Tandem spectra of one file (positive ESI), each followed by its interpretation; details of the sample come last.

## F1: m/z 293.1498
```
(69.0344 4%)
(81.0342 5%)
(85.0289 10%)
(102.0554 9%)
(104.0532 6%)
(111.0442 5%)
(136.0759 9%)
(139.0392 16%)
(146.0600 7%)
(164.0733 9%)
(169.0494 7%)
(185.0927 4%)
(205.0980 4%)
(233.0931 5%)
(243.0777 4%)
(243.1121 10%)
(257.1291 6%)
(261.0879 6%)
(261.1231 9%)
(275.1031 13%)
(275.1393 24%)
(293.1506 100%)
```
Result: Tentative composition C15H21N2O4+. Estimated probability 0.67. Retention 1.8 min.
Fragment ions: 293.1506 = C15H21N2O4+ precursor | 275.1393 = C15H19N2O3+ | 261.1231 = C14H17N2O3+ | 257.1291 = C15H17N2O2+ | 233.0931 = C12H13N2O3+ | 205.0980 = C11H13N2O2+ | 185.0927 = C8H13N2O3+ | 169.0494 = C8H9O4+ | 146.0600 = C9H8NO+ | 139.0392 = C7H7O3+ | 136.0759 = C8H10NO+ | 111.0442 = C6H7O2+ | 102.0554 = C4H8NO2+ | 85.0289 = C4H5O2+ | 81.0342 = C5H5O+ | 69.0344 = C4H5O+

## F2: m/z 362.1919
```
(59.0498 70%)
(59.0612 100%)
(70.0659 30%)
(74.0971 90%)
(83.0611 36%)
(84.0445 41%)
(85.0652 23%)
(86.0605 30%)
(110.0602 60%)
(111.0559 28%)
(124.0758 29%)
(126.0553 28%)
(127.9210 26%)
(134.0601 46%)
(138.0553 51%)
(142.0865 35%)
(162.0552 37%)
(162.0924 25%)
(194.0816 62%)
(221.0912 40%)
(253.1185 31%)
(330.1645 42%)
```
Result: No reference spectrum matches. No formula scored well. Small ions: 142.0865 C7H12NO2+, 138.0553 C7H8NO2+, 126.0553 C6H8NO2+, 124.0758 C7H10NO+, 111.0559 C5H7N2O+, 110.0602 C6H8NO+, 86.0605 C4H8NO+, 85.0652 C5H9O+, 84.0445 C4H6NO+. Commonly read as 84.0445 (glutamate or glutamine fragment), though other structures fit. Retention 1.8 min.

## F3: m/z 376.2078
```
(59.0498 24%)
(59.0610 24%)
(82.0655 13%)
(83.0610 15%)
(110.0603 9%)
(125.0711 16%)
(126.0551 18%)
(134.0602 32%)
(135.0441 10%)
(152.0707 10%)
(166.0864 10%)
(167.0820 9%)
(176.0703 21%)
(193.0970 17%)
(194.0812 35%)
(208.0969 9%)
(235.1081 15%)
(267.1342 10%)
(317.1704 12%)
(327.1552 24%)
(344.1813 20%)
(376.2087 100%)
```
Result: Tentative composition C16H30N3O7+. A better scan would help confirm this. Estimated probability 0.81. Retention 1.8 min.
Fragment ions: 376.2087 = C16H30N3O7+ precursor | 327.1552 = C15H23N2O6+ | 317.1704 = C14H25N2O6+ | 267.1342 = C13H19N2O4+ | 194.0812 = C10H12NO3+ | 193.0970 = C10H13N2O2+ | 176.0703 = C10H10NO2+ | 167.0820 = C8H11N2O2+ | 166.0864 = C9H12NO2+ | 152.0707 = C8H10NO2+ | 135.0441 = C8H7O2+ | 134.0602 = C8H8NO+ | 126.0551 = C6H8NO2+ | 125.0711 = C6H9N2O+ | 110.0603 = C6H8NO+ | 83.0610 = C4H7N2+ | 82.0655 = C5H8N+ | 59.0610 = C2H7N2+ | 59.0498 = C3H7O+

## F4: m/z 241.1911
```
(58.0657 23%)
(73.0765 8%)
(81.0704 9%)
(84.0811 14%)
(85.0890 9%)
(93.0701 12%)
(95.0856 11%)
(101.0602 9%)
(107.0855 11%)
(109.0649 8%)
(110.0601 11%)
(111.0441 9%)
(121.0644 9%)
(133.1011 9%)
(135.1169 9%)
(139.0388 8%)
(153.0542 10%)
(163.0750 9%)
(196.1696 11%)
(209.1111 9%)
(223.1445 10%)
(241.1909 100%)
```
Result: Tentative composition C13H25N2O2+. Another ion of the same compound would help confirm this. Estimated probability 0.64. Retention 1.8 min.
Fragment ions: 241.1909 = C13H25N2O2+ precursor | 196.1696 = C12H22NO+ | 135.1169 = C10H15+ | 133.1011 = C10H13+ | 121.0644 = C8H9O+ | 111.0441 = C6H7O2+ | 110.0601 = C6H8NO+ | 109.0649 = C7H9O+ | 107.0855 = C8H11+ | 101.0602 = C5H9O2+ | 95.0856 = C7H11+ | 93.0701 = C7H9+ | 84.0811 = C5H10N+ | 81.0704 = C6H9+ | 73.0765 = C3H9N2+ | 58.0657 = C3H8N+

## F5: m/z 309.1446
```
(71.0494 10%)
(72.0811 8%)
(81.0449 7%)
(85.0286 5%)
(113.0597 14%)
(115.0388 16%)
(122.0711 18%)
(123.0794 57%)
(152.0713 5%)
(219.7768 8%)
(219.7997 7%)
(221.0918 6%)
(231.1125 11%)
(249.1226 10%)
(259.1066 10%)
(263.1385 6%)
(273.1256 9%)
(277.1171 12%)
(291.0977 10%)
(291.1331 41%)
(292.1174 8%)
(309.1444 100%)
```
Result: Ion C15H21N2O5+, likely [M+H]+ of C15H20N2O5; structure open. Retention 1.8 min.

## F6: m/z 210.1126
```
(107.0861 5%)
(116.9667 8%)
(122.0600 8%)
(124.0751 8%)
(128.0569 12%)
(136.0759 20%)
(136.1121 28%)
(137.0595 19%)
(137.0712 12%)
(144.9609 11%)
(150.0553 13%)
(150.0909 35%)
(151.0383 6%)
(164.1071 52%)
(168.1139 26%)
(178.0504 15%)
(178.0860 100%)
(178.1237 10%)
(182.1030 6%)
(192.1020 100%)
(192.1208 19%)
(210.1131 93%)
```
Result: Ion C11H16NO3+, likely [M+H]+ of C11H15NO3; structure open. Estimated probability 0.72. Retention 1.8 min.
Fragment ions: 210.1131 = C11H16NO3+ precursor | 192.1020 = C11H14NO2+ | 178.0860 = C10H12NO2+ | 164.1071 = C10H14NO+ | 151.0383 = C8H7O3+ | 150.0909 = C9H12NO+ | 150.0553 = C8H8NO2+ | 137.0595 = C8H9O2+ | 136.1121 = C9H14N+ | 136.0759 = C8H10NO+ | 124.0751 = C7H10NO+ | 122.0600 = C7H8NO+ | 107.0861 = C8H11+

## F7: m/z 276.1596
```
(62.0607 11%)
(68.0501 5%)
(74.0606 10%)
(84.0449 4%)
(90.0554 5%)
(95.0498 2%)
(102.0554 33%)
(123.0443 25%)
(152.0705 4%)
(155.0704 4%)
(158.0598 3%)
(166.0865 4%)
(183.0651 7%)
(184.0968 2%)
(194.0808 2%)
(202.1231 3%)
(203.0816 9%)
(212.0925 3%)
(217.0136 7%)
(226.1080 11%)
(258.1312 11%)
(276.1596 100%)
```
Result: Ion C16H22NO3+, likely [M+H]+ of C16H21NO3; structure open. Estimated probability 0.70. Retention 1.8 min.
Fragment ions: 276.1596 = C16H22NO3+ precursor | 202.1231 = C13H16NO+ | 194.0808 = C10H12NO3+ | 184.0968 = C9H14NO3+ | 166.0865 = C9H12NO2+ | 158.0598 = C10H8NO+ | 155.0704 = C8H11O3+ | 152.0705 = C8H10NO2+ | 123.0443 = C7H7O2+ | 102.0554 = C4H8NO2+ | 95.0498 = C6H7O+ | 90.0554 = C3H8NO2+ | 84.0449 = C4H6NO+ | 74.0606 = C3H8NO+ | 68.0501 = C4H6N+ | 62.0607 = C2H8NO+

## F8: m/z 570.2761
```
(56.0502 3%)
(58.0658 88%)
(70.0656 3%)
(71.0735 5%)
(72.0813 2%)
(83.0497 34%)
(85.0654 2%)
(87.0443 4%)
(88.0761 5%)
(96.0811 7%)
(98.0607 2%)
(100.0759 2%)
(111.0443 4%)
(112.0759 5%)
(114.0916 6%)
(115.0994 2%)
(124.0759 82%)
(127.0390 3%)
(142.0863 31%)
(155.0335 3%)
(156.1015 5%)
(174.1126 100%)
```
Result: Tentative composition C24H44NO14+. Estimated probability 0.67. Retention 1.8 min.
Fragment ions: 174.1126 = C8H16NO3+ | 156.1015 = C8H14NO2+ | 142.0863 = C7H12NO2+ | 124.0759 = C7H10NO+ | 114.0916 = C6H12NO+ | 112.0759 = C6H10NO+ | 111.0443 = C6H7O2+ | 96.0811 = C6H10N+ | 88.0761 = C4H10NO+ | 83.0497 = C5H7O+ | 58.0658 = C3H8N+

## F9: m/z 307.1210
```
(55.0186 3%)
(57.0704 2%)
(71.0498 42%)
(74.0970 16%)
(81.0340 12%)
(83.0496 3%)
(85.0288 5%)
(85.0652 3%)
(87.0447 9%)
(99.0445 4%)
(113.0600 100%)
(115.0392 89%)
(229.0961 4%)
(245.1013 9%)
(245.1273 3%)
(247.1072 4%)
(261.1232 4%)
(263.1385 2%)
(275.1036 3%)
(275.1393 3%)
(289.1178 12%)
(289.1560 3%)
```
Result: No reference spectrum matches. No formula scored well. Small ions: 115.0392 C5H7O3+, 113.0600 C6H9O2+, 87.0447 C4H7O2+, 81.0340 C5H5O+, 74.0970 C4H12N+. Retention 1.9 min.

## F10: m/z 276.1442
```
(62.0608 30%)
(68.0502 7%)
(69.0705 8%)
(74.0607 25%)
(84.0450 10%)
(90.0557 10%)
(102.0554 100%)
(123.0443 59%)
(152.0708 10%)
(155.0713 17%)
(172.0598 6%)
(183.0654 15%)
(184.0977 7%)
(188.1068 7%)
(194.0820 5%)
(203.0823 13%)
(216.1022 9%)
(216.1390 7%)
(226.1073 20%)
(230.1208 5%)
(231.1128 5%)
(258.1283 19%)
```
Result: Tentative composition C12H22NO6+. Likely class: Carboxylic acids and derivatives. Estimated probability 0.57. Retention 1.9 min.
Fragment ions: 226.1073 = C11H16NO4+ | 194.0820 = C10H12NO3+ | 184.0977 = C9H14NO3+ | 183.0654 = C9H11O4+ | 172.0598 = C7H10NO4+ | 155.0713 = C8H11O3+ | 123.0443 = C7H7O2+ | 102.0554 = C4H8NO2+ | 90.0557 = C3H8NO2+ | 84.0450 = C4H6NO+ | 74.0607 = C3H8NO+ | 69.0705 = C5H9+ | 68.0502 = C4H6N+ | 62.0608 = C2H8NO+

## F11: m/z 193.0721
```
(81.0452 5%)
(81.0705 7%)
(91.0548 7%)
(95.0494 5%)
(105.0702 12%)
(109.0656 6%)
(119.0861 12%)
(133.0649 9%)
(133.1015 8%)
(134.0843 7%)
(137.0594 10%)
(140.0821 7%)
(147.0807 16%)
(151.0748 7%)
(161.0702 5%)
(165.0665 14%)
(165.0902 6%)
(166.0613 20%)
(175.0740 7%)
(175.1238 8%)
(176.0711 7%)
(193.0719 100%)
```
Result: Tentative composition C8H9N4O2+. This spectrum alone may not be enough to confirm it. Retention 1.9 min.

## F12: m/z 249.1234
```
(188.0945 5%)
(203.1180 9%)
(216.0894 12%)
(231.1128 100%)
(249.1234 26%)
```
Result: Ion C13H17N2O3+, likely [M+H]+ of C13H16N2O3; structure open. Estimated probability 0.74. Retention 1.9 min.
Ranked candidates for C13H16N2O3 [M+H]+: CC1=C(N2CC2)C(=O)C(CCO)=C(N2CC2)C1=O (0.07) | Cc1c(CO)c2c(n1C)C(=O)C=C(N(C)C)C2=O (0.07) | not listed (0.86)
Fragment ions: 249.1234 = C13H17N2O3+ precursor | 231.1128 = C13H15N2O2+ | 216.0894 = C12H12N2O2+• | 203.1180 = C12H15N2O+

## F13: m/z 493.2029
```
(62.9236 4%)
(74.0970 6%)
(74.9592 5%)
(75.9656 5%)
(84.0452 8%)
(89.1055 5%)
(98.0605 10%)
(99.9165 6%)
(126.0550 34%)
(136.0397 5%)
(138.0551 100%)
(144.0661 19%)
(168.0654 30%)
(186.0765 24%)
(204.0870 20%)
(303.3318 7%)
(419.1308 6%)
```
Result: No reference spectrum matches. Candidate ion formulas, none certain: C20H33N2O12+ (score 0.79, explains 73%). Assuming C20H33N2O12+: assigned ions: 419.1308 C16H23N2O11+, 204.0870 C8H14NO5+, 186.0765 C8H12NO4+, 168.0654 C8H10NO3+, 144.0661 C6H10NO3+, 138.0551 C7H8NO2+, 136.0397 C7H6NO2+, 126.0550 C6H8NO2+, 98.0605 C5H8NO+, 84.0452 C4H6NO+, 74.0970 C4H12N+. Retention 1.9 min.

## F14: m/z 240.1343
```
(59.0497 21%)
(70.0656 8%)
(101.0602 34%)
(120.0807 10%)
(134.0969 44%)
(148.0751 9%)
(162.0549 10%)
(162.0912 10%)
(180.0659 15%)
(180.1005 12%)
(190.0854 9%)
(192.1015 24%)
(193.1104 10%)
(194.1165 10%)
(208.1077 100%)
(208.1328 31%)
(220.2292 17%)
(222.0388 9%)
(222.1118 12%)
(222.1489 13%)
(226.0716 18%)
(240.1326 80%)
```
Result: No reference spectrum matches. No formula scored well. Neutral losses: CH4O to 208.1077. Small ions: 134.0969 C9H12N+, 120.0807 C8H10N+, 101.0602 C5H9O2+, 70.0656 C4H8N+, 59.0497 C3H7O+. Retention 1.9 min.

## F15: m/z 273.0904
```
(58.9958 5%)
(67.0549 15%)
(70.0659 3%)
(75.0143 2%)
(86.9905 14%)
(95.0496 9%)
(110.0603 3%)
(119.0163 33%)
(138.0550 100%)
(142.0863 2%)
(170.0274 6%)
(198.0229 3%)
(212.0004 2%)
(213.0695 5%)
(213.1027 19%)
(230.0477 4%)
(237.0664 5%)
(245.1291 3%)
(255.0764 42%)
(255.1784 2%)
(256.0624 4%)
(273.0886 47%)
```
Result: Ion C11H17N2O4S+, likely [M+H]+ of C11H16N2O4S; structure open. Estimated probability 0.81. Retention 1.9 min.
Fragment ions: 273.0886 = C11H17N2O4S+ precursor | 230.0477 = C9H12NO4S+ | 213.0695 = C9H13N2O2S+ | 170.0274 = C7H8NO2S+ | 138.0550 = C7H8NO2+ | 119.0163 = C4H7O2S+ | 95.0496 = C6H7O+ | 86.9905 = C3H3OS+ | 67.0549 = C5H7+ | 58.9958 = C2H3S+

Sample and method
Source given for the study: environmental samples
Mass spectrometer: Q Exactive HF
Preparation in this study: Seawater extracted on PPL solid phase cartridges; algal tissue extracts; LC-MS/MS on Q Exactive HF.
Sample metadata: setting: kelp forest site 1; water position: Benthos; material: seawater dissolved organic matter; extract: PPL solid phase extraction
Project: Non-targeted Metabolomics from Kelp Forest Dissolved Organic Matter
